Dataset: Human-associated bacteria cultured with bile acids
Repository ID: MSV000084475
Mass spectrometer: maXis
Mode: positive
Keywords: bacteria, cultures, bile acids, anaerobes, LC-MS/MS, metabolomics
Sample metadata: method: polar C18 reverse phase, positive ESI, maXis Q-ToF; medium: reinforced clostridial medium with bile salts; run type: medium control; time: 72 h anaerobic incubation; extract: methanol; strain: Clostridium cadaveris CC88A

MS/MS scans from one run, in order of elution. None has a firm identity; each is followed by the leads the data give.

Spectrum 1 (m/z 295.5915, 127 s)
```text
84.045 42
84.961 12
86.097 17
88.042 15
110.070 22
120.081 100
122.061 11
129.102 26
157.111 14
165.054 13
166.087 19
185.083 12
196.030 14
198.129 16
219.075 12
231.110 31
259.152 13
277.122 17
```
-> Fragments with one fitting formula: 86.097 C5H12N+, 84.045 C4H6NO+. Commonly read as 86.097 (leucine or isoleucine immonium), 84.045 (glutamate or glutamine fragment), though other structures fit. Formula: undetermined. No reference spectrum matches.

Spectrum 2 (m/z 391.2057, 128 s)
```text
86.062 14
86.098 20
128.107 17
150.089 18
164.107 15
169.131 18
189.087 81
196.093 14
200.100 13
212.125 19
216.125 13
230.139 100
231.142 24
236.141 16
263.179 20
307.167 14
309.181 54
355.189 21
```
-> Ion formula probably C17H31N2O8+. A better scan would help confirm this. Confidence 0.71.
Peaks: m/z 128.107 C7H14NO+ | m/z 164.107 C10H14NO+ | m/z 189.087 C7H13N2O4+ | m/z 230.139 C11H20NO4+ (loss of C6H11NO4) | m/z 236.141 C14H20O3+• | m/z 309.181 C16H25N2O4+ (loss of CH6O4)

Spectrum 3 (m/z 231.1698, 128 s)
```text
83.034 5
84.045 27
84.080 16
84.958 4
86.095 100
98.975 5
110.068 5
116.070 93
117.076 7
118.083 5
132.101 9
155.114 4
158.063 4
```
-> Likely formula C11H22N2O3 ([M+H]+, ion C11H23N2O3+). A better scan would help confirm this. Confidence 0.71.
Peaks: m/z 84.045 C4H6NO+ (loss of C7H17NO2) | m/z 84.080 C5H10N+ (loss of C6H13NO3) | m/z 86.095 C5H12N+ (loss of C6H11NO3)

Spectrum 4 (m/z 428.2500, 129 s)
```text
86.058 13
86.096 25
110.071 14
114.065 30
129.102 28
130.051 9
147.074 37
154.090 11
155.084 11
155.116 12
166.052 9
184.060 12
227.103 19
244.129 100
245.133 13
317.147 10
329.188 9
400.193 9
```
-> Likely formula C19H33N5O6 ([M+H]+, ion C19H34N5O6+). Class: Polypeptides. A better scan would help confirm this. Confidence 0.90.
Peaks: m/z 86.096 C5H12N+ | m/z 110.071 C5H8N3+ | m/z 114.065 C4H8N3O+ | m/z 129.102 C6H13N2O+ | m/z 184.060 C8H10NO4+ | m/z 227.103 C10H15N2O4+ | m/z 244.129 C10H18N3O4+ (loss of C9H16N2O2) | m/z 317.147 C12H21N4O6+ (loss of C7H13N)
Structure candidates for C19H33N5O6 [M+H]+, most likely first: CCC(C)C(NC(=O)C(C)N)C(=O)N1CCCC1C(=O)NC(CCC(N)=O)C(=O)O (in silico): 0.11 | CC(C)CC(NC(=O)C(C)N)C(=O)N1CCCC1C(=O)NC(CCC(N)=O)C(=O)O (in silico): 0.07 | something else: 0.82

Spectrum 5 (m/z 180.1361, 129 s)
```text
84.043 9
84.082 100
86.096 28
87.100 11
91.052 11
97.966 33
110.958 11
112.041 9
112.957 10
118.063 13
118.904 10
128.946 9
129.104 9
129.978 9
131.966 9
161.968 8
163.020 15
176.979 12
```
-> Fragments with one fitting formula: 86.096 C5H12N+, 84.082 C5H10N+. Commonly read as 86.096 (leucine or isoleucine immonium), 84.082 (lysine or pipecolate immonium), though other structures fit. Formula: undetermined. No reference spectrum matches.

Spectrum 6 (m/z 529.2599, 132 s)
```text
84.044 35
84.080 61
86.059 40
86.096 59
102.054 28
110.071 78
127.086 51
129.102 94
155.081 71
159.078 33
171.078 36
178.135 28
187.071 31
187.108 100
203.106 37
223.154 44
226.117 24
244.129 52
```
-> Fragments with one fitting formula: 110.071 C5H8N3+, 102.054 C4H8NO2+, 86.096 C5H12N+, 86.059 C4H8NO+, 84.044 C4H6NO+. Commonly read as 110.071 (histidine immonium), 86.096 (leucine or isoleucine immonium), 84.044 (glutamate or glutamine fragment), though other structures fit. Formula: undetermined. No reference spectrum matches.

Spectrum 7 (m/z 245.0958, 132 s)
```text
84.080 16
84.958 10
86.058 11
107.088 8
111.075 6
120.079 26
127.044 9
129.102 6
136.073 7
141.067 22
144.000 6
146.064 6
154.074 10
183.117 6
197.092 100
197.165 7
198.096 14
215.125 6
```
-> Ion formula probably C10H17N2O3S+. Confidence 0.53.
Peaks: m/z 84.080 C5H10N+ (loss of C5H7NO3S) | m/z 129.102 C6H13N2O+ (loss of C4H4O2S) | m/z 146.064 C6H12NOS+ (loss of C4H5NO2) | m/z 154.074 C7H10N2O2+• | m/z 197.092 C9H13N2O3+ (loss of CH4S)

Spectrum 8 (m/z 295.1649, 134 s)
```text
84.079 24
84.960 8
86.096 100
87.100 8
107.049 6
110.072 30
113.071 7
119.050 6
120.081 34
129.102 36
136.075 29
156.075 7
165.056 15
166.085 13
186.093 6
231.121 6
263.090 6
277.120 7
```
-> Tentatively H-Leu-Tyr-OH, CC(C)CC(N)C(=O)NC(Cc1ccc(O)cc1)C(=O)O or a related isomer (C15H22N2O4, [M+H]+). Confidence 0.56.
Peaks: m/z 86.096 C5H12N+ | m/z 107.049 C7H7O+ (loss of C8H16N2O3) | m/z 113.071 C5H9N2O+ (loss of C10H14O3) | m/z 119.050 C8H7O+ (loss of C7H16N2O3) | m/z 120.081 C8H10N+ (loss of C7H13NO4) | m/z 129.102 C6H13N2O+ (loss of C9H10O3) | m/z 136.075 C8H10NO+ (loss of C7H13NO3) | m/z 165.056 C12H7N+• | m/z 166.085 C9H12NO2+ (loss of C6H11NO2)
Structure candidates for C15H22N2O4 [M+H]+, most likely first: H-Leu-Tyr-OH, CC(C)CC(N)C(=O)NC(Cc1ccc(O)cc1)C(=O)O: 0.14 | something else: 0.86

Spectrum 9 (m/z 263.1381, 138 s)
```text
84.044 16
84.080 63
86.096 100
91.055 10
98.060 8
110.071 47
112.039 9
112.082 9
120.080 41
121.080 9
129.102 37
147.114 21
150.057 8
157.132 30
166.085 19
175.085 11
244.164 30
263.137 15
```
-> Ion formula probably C14H19N2O3+. A better scan would help confirm this. Confidence 0.89.
Peaks: m/z 84.044 C4H6NO+ (loss of C10H13NO2) | m/z 84.080 C5H10N+ (loss of C9H9NO3) | m/z 86.096 C5H12N+ (loss of C9H7NO3) | m/z 91.055 C7H7+ (loss of C7H12N2O3) | m/z 98.060 C5H8NO+ (loss of C9H11NO2) | m/z 112.039 C5H6NO2+ (loss of C9H13NO) | m/z 129.102 C6H13N2O+ (loss of C8H6O2) | m/z 147.114 C6H15N2O2+ (loss of C8H4O) | m/z 263.137 precursor

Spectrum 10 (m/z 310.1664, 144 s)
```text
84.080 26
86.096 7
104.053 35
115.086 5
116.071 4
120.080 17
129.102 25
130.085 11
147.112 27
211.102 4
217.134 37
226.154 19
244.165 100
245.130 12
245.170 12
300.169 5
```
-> Fragments with one fitting formula: 120.080 C8H10N+, 86.096 C5H12N+, 84.080 C5H10N+. Commonly read as 120.080 (phenylalanine immonium), 84.080 (lysine or pipecolate immonium), though other structures fit. Formula: undetermined. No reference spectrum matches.

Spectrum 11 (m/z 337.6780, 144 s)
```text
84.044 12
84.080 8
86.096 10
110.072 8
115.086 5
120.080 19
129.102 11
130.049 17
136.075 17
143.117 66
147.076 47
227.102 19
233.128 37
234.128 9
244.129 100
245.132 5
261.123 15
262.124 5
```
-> Fragments with one fitting formula: 130.049 C5H8NO3+, 115.086 C5H11N2O+, 86.096 C5H12N+, 84.080 C5H10N+, 84.044 C4H6NO+. Formula: undetermined. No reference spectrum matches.

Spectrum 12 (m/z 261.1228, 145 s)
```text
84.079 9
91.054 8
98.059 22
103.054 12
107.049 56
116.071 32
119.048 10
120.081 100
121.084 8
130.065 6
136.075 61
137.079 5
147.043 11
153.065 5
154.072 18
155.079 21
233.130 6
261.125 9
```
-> Likely cyclo(tyrosyl-prolyl), O=C1NC(Cc2ccc(O)cc2)C(=O)N2CCCC12 or a close isomer (C14H16N2O3, [M+H]+). Class: Carboxylic acids and derivatives. Confidence 0.86.
Peaks: m/z 91.054 C7H7+ (loss of C7H10N2O3) | m/z 98.059 C5H8NO+ (loss of C9H9NO2) | m/z 103.054 C8H7+ (loss of C6H10N2O3) | m/z 107.049 C7H7O+ (loss of C7H10N2O2) | m/z 116.071 C5H10NO2+ (loss of C9H7NO) | m/z 119.048 C8H7O+ (loss of C6H10N2O2) | m/z 120.081 C8H10N+ (loss of C6H7NO3) | m/z 130.065 C9H8N+ (loss of C5H9NO3) | m/z 136.075 C8H10NO+ (loss of C6H7NO2) | m/z 147.043 C9H7O2+ (loss of C5H10N2O) | m/z 233.130 C13H17N2O2+ (loss of CO) | m/z 261.125 precursor
Structure candidates for C14H16N2O3 [M+H]+, most likely first: cyclo(tyrosyl-prolyl), O=C1NC(Cc2ccc(O)cc2)C(=O)N2CCCC12: 0.86 | O=C1NC2CCCN(C2=O)C1Cc1ccc(O)cc1: 0.07 | something else: 0.07

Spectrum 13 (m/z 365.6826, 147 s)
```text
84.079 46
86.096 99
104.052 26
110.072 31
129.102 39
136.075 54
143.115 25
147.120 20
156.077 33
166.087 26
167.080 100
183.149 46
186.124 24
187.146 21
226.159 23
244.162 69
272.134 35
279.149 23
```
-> Fragments with one fitting formula: 86.096 C5H12N+. Commonly read as 86.096 (leucine or isoleucine immonium), though other structures fit. Formula: undetermined. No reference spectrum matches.

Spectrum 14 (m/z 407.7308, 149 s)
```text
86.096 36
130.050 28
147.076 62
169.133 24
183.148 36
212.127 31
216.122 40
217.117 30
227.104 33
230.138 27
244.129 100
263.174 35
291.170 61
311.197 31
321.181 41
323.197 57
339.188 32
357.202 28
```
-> Fragments with one fitting formula: 147.076 C5H11N2O3+, 130.050 C5H8NO3+, 86.096 C5H12N+. Commonly read as 86.096 (leucine or isoleucine immonium), though other structures fit. Formula: undetermined. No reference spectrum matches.

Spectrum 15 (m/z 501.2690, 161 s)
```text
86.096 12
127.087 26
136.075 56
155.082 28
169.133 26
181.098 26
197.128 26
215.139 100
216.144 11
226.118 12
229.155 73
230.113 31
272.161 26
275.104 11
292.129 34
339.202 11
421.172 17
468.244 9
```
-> Fragments with one fitting formula: 86.096 C5H12N+. Formula: undetermined. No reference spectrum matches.

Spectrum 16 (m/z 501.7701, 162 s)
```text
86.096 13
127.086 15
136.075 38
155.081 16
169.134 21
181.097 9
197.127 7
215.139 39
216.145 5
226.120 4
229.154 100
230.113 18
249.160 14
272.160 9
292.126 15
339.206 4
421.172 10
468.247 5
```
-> Fragments with one fitting formula: 169.134 C9H17N2O+, 86.096 C5H12N+. Formula: undetermined. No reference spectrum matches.

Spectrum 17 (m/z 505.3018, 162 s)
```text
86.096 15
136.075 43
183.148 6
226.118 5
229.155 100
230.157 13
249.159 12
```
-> Tentatively CCC(C)C(NC(=O)C1CCCN1C(=O)C(NC(=O)C(N)Cc1ccc(O)cc1)C(C)CC)C(=O)O or a related isomer (C26H40N4O6, [M+H]+). Confidence 0.53.
Peaks: m/z 86.096 C5H12N+ | m/z 136.075 C8H10NO+ | m/z 183.148 C10H19N2O+ | m/z 226.118 C10H16N3O3+ | m/z 229.155 C11H21N2O3+ | m/z 249.159 C14H21N2O2+
Structure candidates for C26H40N4O6 [M+H]+, most likely first: CCC(C)C(NC(=O)C1CCCN1C(=O)C(NC(=O)C(N)Cc1ccc(O)cc1)C(C)CC)C(=O)O: 0.38 | CCC(C)C(NC(=O)C1CCCN1C(=O)C(CC(C)C)NC(=O)C(N)Cc1ccc(O)cc1)C(=O)O (in silico): 0.03 | CCC(C)C(NC(=O)C(N)Cc1ccc(O)cc1)C(=O)N1CCCC1C(=O)NC(CC(C)C)C(=O)O (in silico): 0.03 | something else: 0.56

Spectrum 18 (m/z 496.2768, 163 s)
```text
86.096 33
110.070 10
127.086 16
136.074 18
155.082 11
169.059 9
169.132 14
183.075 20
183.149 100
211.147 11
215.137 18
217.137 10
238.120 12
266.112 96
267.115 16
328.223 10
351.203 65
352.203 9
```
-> Likely formula C23H37N5O7 ([M+H]+, ion C23H38N5O7+). Confidence 0.77.
Peaks: m/z 86.096 C5H12N+ | m/z 110.070 C5H8N3+ | m/z 127.086 C6H11N2O+ | m/z 136.074 C6H8N4+• | m/z 155.082 C7H11N2O2+ | m/z 183.149 C10H19N2O+ | m/z 211.147 C16H19+ | m/z 266.112 C12H16N3O4+ | m/z 328.223 C16H30N3O4+ (loss of C7H8N2O3) | m/z 351.203 C17H27N4O4+ (loss of C6H11NO3) | m/z 352.203 C21H26N3O2+ (loss of C2H12N2O5)
Structure candidates for C23H37N5O7 [M+H]+, most likely first: CCC(C)C(NC(=O)C1CCCN1C(=O)CNC(=O)C1CCC(=O)N1)C(=O)NC(C(=O)O)C(C)C (in silico): 0.09 | CC(C)CC(NC(=O)C1CCCN1C(=O)CNC(=O)C1CCC(=O)N1)C(=O)NC(C(=O)O)C(C)C (in silico): 0.03 | something else: 0.88

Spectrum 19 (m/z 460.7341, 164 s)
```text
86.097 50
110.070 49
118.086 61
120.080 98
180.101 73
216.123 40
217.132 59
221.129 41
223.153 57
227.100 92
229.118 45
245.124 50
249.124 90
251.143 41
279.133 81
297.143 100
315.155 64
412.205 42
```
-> Fragments with one fitting formula: 120.080 C8H10N+, 118.086 C5H12NO2+, 86.097 C5H12N+. Commonly read as 120.080 (phenylalanine immonium), 86.097 (leucine or isoleucine immonium), though other structures fit. Formula: undetermined. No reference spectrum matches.

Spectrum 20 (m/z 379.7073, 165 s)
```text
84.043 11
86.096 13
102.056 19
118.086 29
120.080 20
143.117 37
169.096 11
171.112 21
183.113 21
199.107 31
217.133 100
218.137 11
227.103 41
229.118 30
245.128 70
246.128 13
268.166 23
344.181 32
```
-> Fragments with one fitting formula: 118.086 C5H12NO2+, 102.056 C4H8NO2+, 86.096 C5H12N+. Formula: undetermined. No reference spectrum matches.

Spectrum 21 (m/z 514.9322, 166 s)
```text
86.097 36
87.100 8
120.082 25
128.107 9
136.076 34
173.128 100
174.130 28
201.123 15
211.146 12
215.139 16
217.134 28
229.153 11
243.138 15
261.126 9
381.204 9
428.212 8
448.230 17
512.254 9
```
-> Fragments with one fitting formula: 86.097 C5H12N+. Commonly read as 86.097 (leucine or isoleucine immonium), though other structures fit. Formula: undetermined. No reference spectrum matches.

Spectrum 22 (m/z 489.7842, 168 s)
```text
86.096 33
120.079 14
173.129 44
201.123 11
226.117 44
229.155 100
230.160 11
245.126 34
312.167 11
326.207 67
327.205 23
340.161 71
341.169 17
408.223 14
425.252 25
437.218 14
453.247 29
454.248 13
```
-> Fragments with one fitting formula: 86.096 C5H12N+. Commonly read as 86.096 (leucine or isoleucine immonium), though other structures fit. Formula: undetermined. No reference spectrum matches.

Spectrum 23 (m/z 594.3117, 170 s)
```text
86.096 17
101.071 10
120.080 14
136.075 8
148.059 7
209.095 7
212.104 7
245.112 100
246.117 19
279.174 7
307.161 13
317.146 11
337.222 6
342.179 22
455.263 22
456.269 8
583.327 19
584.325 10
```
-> Fragments with one fitting formula: 101.071 C4H9N2O+, 86.096 C5H12N+. Commonly read as 86.096 (leucine or isoleucine immonium), though other structures fit. Formula: undetermined. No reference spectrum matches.

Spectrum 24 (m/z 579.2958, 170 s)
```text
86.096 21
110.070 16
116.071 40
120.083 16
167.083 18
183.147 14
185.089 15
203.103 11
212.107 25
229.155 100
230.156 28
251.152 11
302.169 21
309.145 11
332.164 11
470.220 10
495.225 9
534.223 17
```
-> Fragments with one fitting formula: 116.071 C5H10NO2+, 86.096 C5H12N+. Commonly read as 86.096 (leucine or isoleucine immonium), though other structures fit. Formula: undetermined. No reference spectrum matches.

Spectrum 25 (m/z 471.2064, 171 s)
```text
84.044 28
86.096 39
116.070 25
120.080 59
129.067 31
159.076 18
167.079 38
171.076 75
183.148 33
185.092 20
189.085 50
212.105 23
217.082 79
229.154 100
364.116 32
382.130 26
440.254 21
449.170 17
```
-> Fragments with one fitting formula: 171.076 C7H11N2O3+, 159.076 C6H11N2O3+, 120.080 C8H10N+, 116.070 C5H10NO2+, 86.096 C5H12N+, 84.044 C4H6NO+. Commonly read as 120.080 (phenylalanine immonium), 86.096 (leucine or isoleucine immonium), 84.044 (glutamate or glutamine fragment), though other structures fit. Formula: undetermined. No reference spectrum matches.
